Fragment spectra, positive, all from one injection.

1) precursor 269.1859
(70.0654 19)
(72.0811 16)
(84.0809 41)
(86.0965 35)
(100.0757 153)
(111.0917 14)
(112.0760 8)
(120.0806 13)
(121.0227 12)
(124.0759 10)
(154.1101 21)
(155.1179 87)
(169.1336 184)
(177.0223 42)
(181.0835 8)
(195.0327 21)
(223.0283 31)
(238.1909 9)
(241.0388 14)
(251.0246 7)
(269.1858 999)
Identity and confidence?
Ion formula probably C14H25N2O3+. Estimated probability 0.77. RT 2.3 min.
Peaks:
- 269.1858 C14H25N2O3+ (precursor)
- 169.1336 C9H17N2O+ loss of C5H8O2
- 155.1179 C8H15N2O+ loss of C6H10O2
- 124.0759 C7H10NO+ loss of C7H15NO2
- 120.0806 C8H10N+ loss of C6H15NO3
- 112.0760 C6H10NO+ loss of C8H15NO2
- 111.0917 C6H11N2+ loss of C8H14O3
- 100.0757 C5H10NO+ loss of C9H15NO2
- 86.0965 C5H12N+ loss of C9H13NO3
- 84.0809 C5H10N+ loss of C9H15NO3
- 72.0811 C4H10N+ loss of C10H15NO3
- 70.0654 C4H8N+ loss of C10H17NO3

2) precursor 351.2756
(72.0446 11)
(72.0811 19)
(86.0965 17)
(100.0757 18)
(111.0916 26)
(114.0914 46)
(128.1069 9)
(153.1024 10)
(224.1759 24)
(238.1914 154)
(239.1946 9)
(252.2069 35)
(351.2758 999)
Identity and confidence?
Tentative formulas, best first: C19H35N4O2+, score 0.62. The first would be C19H34N4O2 as [M+H]+. Under C19H35N4O2+: fragment formulas: 252.2069 C14H26N3O+, 238.1914 C13H24N3O+, 224.1759 C12H22N3O+, 153.1024 C8H13N2O+, 128.1069 C7H14NO+, 114.0914 C6H12NO+, 111.0916 C6H11N2+, 100.0757 C5H10NO+, 86.0965 C5H12N+, 72.0811 C4H10N+, 72.0446 C3H6NO+. RT 2.3 min.

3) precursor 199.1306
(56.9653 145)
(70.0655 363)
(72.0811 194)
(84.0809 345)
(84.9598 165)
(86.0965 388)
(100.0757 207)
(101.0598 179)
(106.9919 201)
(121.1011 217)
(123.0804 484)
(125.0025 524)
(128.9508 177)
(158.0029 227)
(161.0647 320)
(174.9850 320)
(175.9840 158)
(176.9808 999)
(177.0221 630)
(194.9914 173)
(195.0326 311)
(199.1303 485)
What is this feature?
Fragments with one fitting formula: 123.0804 C8H11O+. RT 2.3 min.

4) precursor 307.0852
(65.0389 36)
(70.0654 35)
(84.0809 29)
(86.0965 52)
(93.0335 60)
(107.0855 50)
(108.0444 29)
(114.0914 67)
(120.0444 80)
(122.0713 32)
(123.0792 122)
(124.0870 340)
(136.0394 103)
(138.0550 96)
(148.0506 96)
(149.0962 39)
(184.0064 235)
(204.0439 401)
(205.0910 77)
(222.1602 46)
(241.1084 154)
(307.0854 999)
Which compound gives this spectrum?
[M+H]+ of C13H14N4O3S, probably Cc1cc(C)nc(NS(=O)(=O)c2ccc(NC=O)cc2)n1. Likely class: Benzene and substituted derivatives. Estimated probability 0.71. RT 2.3 min.
Peaks:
- 307.0854 C13H15N4O3S+ (precursor)
- 241.1084 C13H13N4O+ loss of H2O2S
- 205.0910 C12H15NS+•
- 204.0439 C6H10N3O3S+ loss of C7H5N
- 184.0064 C7H6NO3S+ loss of C6H9N3
- 149.0962 C10H13O+ loss of C3H2N4O2S
- 148.0506 C7H6N3O+ loss of C6H9NO2S
- 138.0550 C7H8NO2+ loss of C6H7N3OS
- 136.0394 C7H6NO2+ loss of C6H9N3OS
- 124.0870 C6H10N3+ loss of C7H5NO3S
- 123.0792 C6H9N3+•
- 122.0713 C6H8N3+ loss of C7H7NO3S
- 120.0444 C7H6NO+ loss of C6H9N3O2S
- 108.0444 C6H6NO+ loss of C7H9N3O2S
- 107.0855 C8H11+ loss of C5H4N4O3S
- 93.0335 C6H5O+
- 84.0809 C5H10N+
- 70.0654 C4H8N+
- 65.0389 C5H5+
Structure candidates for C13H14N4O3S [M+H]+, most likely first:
- Cc1cc(C)nc(NS(=O)(=O)c2ccc(NC=O)cc2)n1, p=71%
- not listed, p=29%

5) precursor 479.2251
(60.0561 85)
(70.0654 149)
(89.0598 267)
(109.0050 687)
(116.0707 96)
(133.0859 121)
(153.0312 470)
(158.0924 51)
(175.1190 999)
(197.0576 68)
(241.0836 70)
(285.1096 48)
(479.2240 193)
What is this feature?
Fragments with one fitting formula: 158.0924 C6H12N3O2+, 116.0707 C5H10NO2+, 89.0598 C4H9O2+, 70.0654 C4H8N+. RT 2.3 min.

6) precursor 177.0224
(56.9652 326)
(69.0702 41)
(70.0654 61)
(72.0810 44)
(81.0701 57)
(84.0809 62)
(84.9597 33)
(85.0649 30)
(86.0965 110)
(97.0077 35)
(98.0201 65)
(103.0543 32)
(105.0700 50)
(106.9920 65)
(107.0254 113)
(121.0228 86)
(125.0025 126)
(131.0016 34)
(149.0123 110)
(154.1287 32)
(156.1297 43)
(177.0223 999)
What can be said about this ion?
Likely calcium adduct ion: CaC8H9O2+. Estimated probability 0.55. RT 2.3 min.

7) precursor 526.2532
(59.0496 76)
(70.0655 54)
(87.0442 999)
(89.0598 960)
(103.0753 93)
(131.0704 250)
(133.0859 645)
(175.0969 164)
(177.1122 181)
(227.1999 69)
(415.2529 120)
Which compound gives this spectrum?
Fragments with one fitting formula: 131.0704 C6H11O3+, 103.0753 C5H11O2+, 89.0598 C4H9O2+, 87.0442 C4H7O2+, 70.0655 C4H8N+, 59.0496 C3H7O+. RT 2.3 min.

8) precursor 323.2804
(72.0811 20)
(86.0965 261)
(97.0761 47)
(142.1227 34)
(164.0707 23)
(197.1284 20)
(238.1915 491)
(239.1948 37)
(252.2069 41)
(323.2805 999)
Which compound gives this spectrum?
Ion formula probably C18H35N4O+. Estimated probability 0.53. RT 2.3 min.
Peaks:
- 323.2805 C18H35N4O+ (precursor)
- 252.2069 C14H26N3O+ loss of C4H9N
- 238.1915 C13H24N3O+ loss of C5H11N
- 142.1227 C8H16NO+ loss of C10H19N3
- 97.0761 C5H9N2+
- 86.0965 C5H12N+
- 72.0811 C4H10N+

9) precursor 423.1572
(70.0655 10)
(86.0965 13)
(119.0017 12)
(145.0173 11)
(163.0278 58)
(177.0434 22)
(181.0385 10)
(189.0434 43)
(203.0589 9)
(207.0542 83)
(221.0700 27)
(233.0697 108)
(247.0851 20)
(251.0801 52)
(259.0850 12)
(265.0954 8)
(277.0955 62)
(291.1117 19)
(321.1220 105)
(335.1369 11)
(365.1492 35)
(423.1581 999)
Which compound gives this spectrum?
Reads as metal adduct ion. Estimated probability 0.51. RT 2.3 min.

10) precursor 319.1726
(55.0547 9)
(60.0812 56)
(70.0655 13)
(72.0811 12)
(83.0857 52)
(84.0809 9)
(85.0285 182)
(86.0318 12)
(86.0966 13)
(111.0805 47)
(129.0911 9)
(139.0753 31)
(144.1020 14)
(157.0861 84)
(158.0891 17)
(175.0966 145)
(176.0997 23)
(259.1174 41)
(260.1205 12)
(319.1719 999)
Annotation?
Tentatively hexaethylene glycol monomethyl ether, COCCOCCOCCOCCOCCOCCO (C13H28O7, [M+Na]+). Likely class: Organooxygen compounds. This ion alone may not settle the call. Estimated probability 0.64. RT 2.4 min.
Peaks:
- 319.1719 C13H28NaO7+ (precursor)
- 175.0966 C8H15O4+ loss of C5H13NaO3
- 157.0861 C8H13O3+ loss of C5H15NaO4
- 139.0753 C8H11O2+ loss of C5H17NaO5
- 129.0911 C7H13O2+ loss of C6H15NaO5
- 111.0805 C7H11O+
- 85.0285 C4H5O2+
- 83.0857 C6H11+
- 55.0547 C4H7+

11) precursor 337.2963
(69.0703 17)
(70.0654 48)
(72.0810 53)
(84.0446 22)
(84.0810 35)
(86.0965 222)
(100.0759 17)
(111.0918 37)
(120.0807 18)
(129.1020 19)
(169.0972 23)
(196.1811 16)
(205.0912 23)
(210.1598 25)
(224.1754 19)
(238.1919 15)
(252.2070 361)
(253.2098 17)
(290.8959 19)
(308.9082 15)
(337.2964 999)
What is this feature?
Fragments with one fitting formula: 129.1020 C6H13N2O+, 120.0807 C8H10N+, 111.0918 C6H11N2+, 86.0965 C5H12N+, 84.0810 C5H10N+, 84.0446 C4H6NO+, 72.0810 C4H10N+, 70.0654 C4H8N+. Tentative formulas, best first: C19H37N4O+, score 0.31. RT 2.4 min.

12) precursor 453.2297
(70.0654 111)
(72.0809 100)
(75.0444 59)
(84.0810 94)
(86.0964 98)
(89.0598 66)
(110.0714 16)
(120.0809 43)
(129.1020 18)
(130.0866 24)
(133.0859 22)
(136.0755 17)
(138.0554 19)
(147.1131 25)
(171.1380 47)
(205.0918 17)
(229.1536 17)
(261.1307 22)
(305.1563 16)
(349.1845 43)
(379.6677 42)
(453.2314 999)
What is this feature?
Fragments with one fitting formula: 171.1380 C10H19O2+, 147.1131 C6H15N2O2+, 138.0554 C7H8NO2+, 136.0755 C8H10NO+, 130.0866 C6H12NO2+, 129.1020 C6H13N2O+, 120.0809 C8H10N+, 110.0714 C5H8N3+, 89.0598 C4H9O2+, 86.0964 C5H12N+, 84.0810 C5H10N+, 75.0444 C3H7O2+, 72.0809 C4H10N+, 70.0654 C4H8N+. Tentative formulas, best first: C16H33N6O9+, score 0.09. RT 2.4 min.

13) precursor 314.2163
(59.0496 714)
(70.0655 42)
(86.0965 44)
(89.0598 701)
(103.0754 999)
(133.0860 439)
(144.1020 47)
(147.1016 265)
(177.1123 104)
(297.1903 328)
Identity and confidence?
[M+NH4]+ of C13H28O7, probably hexaethylene glycol monomethyl ether, COCCOCCOCCOCCOCCOCCO. Likely class: Organooxygen compounds. Estimated probability 0.78. RT 2.4 min.
Peaks:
- 297.1903 C13H29O7+ loss of NH3
- 147.1016 C7H15O3+ loss of C6H17NO4
- 103.0754 C5H11O2+
- 89.0598 C4H9O2+
- 59.0496 C3H7O+
Structure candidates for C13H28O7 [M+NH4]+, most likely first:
- hexaethylene glycol monomethyl ether, COCCOCCOCCOCCOCCOCCO, p=78%
- not listed, p=22%

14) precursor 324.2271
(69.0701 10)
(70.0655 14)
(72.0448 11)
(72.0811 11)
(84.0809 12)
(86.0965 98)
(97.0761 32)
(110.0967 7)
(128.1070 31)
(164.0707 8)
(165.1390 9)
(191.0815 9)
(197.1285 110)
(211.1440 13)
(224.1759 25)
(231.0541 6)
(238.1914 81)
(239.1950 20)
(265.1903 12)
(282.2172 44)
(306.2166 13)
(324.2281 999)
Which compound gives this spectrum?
Mass differences fit H2O to 306.2166, C2H2O to 282.2172. Tentative formulas, best first: C17H30N3O3+, score 0.83. The first would be C17H29N3O3 as [M+H]+. Under C17H30N3O3+: fragments: 306.2166 C17H28N3O2+, 282.2172 C15H28N3O2+, 265.1903 C15H25N2O2+, 238.1914 C13H24N3O+, 224.1759 C12H22N3O+, 211.1440 C11H19N2O2+, 197.1285 C10H17N2O2+, 165.1390 C10H17N2+, 164.0707 C9H10NO2+, 128.1070 C7H14NO+, 110.0967 C7H12N+, 97.0761 C5H9N2+, 86.0965 C5H12N+, 84.0809 C5H10N+, 72.0811 C4H10N+, 72.0448 C3H6NO+, 70.0655 C4H8N+, 69.0701 C5H9+. RT 2.4 min.

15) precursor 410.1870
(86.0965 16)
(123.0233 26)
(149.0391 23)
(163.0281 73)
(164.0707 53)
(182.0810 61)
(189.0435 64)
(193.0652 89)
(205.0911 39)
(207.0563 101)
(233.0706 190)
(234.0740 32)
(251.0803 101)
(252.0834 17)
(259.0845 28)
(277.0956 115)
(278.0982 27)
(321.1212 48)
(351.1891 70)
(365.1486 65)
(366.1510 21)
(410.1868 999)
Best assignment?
Fragments with one fitting formula: 86.0965 C5H12N+. RT 2.4 min.

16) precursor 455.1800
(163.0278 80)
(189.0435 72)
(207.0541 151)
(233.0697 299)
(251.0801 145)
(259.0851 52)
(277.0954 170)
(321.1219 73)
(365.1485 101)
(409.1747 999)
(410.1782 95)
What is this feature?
Reads as metal adduct ion. Estimated probability 0.56. RT 2.4 min.

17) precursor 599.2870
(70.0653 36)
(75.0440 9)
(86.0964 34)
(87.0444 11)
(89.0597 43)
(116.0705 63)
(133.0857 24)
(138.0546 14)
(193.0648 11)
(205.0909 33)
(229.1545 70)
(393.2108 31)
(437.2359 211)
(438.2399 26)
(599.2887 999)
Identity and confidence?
Mass differences fit C6H10O5 to 437.2359. Fragments with one fitting formula: 116.0705 C5H10NO2+, 89.0597 C4H9O2+, 87.0444 C4H7O2+, 86.0964 C5H12N+, 70.0653 C4H8N+. RT 2.4 min.

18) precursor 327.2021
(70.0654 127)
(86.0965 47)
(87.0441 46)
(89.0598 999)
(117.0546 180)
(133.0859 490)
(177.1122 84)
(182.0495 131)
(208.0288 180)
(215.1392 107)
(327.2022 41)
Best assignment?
Fragments with one fitting formula: 117.0546 C5H9O3+, 89.0598 C4H9O2+, 70.0654 C4H8N+. Tentative formulas, best first: C15H27N4O4+, score 0.39. RT 2.4 min.

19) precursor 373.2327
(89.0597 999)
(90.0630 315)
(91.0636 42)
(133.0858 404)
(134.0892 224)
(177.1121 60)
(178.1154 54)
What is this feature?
Fragments with one fitting formula: 89.0597 C4H9O2+. RT 2.4 min.

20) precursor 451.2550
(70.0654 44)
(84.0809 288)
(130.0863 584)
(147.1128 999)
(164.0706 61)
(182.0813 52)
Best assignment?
Ion formula probably C22H35N4O6+. Estimated probability 0.57. RT 2.5 min.
Peaks:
- 182.0813 C9H12NO3+
- 164.0706 C9H10NO2+
- 147.1128 C6H15N2O2+
- 130.0863 C6H12NO2+
- 84.0809 C5H10N+
- 70.0654 C4H8N+

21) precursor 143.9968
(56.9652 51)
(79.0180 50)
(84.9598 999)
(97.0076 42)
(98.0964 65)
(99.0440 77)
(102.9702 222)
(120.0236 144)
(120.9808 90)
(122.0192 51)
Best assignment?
Reads as inorganic or metal-containing ion. Estimated probability 0.80. RT 2.5 min.

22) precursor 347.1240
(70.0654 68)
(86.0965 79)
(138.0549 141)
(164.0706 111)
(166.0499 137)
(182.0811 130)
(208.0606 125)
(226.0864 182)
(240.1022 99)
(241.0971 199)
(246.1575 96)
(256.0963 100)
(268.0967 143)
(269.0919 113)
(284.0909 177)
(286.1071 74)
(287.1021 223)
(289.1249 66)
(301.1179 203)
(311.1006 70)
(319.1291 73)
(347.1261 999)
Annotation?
Mass differences fit CO to 319.1291, CH2O2 to 301.1179, C2H4O2 to 287.1021. Tentative formulas, best first: C17H19N2O6+, score 0.83. The first would be C17H18N2O6 as [M+H]+. Under C17H19N2O6+: fragments: 319.1291 C16H19N2O5+, 301.1179 C16H17N2O4+, 287.1021 C15H15N2O4+, 286.1071 C16H16NO4+, 284.0909 C16H14NO4+, 269.0919 C15H13N2O3+, 268.0967 C16H14NO3+, 256.0963 C15H14NO3+, 241.0971 C14H13N2O2+, 240.1022 C15H14NO2+, 226.0864 C14H12NO2+, 208.0606 C10H10NO4+, 182.0811 C9H12NO3+, 166.0499 C8H8NO3+, 164.0706 C9H10NO2+, 138.0549 C7H8NO2+, 86.0965 C5H12N+, 70.0654 C4H8N+. RT 2.5 min.

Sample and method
Species: Homo sapiens
Mass spectrometer: Q Exactive
Study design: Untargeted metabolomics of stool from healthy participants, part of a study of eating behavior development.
Method: C18 RP-UHPLC, Q Exactive, positive mode
Material: stool
Extract: ethanol-water (9:1)
Clinical group: healthy
Study: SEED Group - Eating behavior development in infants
Tags: Metabolomics
